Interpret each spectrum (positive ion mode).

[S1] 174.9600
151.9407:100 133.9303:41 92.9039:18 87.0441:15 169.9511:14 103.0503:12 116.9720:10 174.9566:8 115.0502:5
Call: Reads as inorganic or metal-containing ion. RT 6.6 min.

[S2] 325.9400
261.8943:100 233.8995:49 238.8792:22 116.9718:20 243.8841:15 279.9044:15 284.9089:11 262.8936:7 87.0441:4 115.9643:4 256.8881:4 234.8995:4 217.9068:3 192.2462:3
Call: Reads as inorganic or metal-containing ion. RT 6.7 min.

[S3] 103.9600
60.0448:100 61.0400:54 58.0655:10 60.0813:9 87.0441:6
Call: No formula scored well. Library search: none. RT 6.6 min.

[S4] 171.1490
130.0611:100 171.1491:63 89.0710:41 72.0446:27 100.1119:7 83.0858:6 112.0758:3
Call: Peaks explained: 89.0710 C3H9N2O+, 72.0446 C3H6NO+. C9H19N2O+; most likely C9H18N2O as [M+H]+. No structure assigned. RT 6.6 min.

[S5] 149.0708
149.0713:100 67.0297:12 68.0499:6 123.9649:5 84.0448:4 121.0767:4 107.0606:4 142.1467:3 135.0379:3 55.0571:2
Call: Precursor loses CO to 121.0767, C2H2O to 107.0606. Fragments: 68.0499 C4H6N+, 67.0297 C3H3N2+. C8H9N2O+; most likely C8H8N2O as [M+H]+. No structure assigned. RT 6.6 min.
Ranked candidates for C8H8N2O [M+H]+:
3,4-dihydro-1H-quinoxalin-2-one, O=C1CNc2ccccc2N1 15%
1-(1-prop-2-ynylimidazol-2-yl)ethanone, C#CCn1ccnc1C(C)=O 14%
1-pyrrol-1-yl-3H-pyrrol-2-one, O=C1CC=CN1n1cccc1 11%
something else 60%

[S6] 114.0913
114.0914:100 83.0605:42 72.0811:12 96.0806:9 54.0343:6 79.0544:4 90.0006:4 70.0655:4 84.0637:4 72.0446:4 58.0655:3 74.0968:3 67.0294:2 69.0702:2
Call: Precursor loses H2O to 96.0806, H2O + NH3 to 79.0544, C2H2O to 72.0811. C6H12NO+; most likely C6H11NO as [M+H]+. No structure assigned. RT 6.6 min.

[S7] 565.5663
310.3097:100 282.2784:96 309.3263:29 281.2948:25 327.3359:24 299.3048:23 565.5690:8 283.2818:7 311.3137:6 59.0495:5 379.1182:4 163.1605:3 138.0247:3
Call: Likely N-[2-(hexadecanoylamino)ethyl]octadecanamide, CCCCCCCCCCCCCCCCCC(=O)NCCNC(=O)CCCCCCCCCCCCCCC or a close isomer (C36H72N2O2, [M+H]+). Class: Fatty Acyls. RT 6.6 min.
Ranked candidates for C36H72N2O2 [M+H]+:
N-[2-(hexadecanoylamino)ethyl]octadecanamide, CCCCCCCCCCCCCCCCCC(=O)NCCNC(=O)CCCCCCCCCCCCCCC 73%
something else 27%

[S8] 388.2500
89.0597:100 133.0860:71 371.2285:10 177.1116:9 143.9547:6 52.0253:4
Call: [M+NH4]+ of C16H34O9, probably Octaethylene glycol, OCCOCCOCCOCCOCCOCCOCCOCCO. RT 6.7 min.
Ranked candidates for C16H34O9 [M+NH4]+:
Octaethylene glycol, OCCOCCOCCOCCOCCOCCOCCOCCO 89%
something else 11%

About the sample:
Source given for the study: environmental samples
MS platform: Q Exactive
Preparation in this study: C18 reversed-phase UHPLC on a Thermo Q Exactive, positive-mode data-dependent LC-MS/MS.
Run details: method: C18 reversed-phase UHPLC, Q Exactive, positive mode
Dataset: EMP 500 Metabolomics
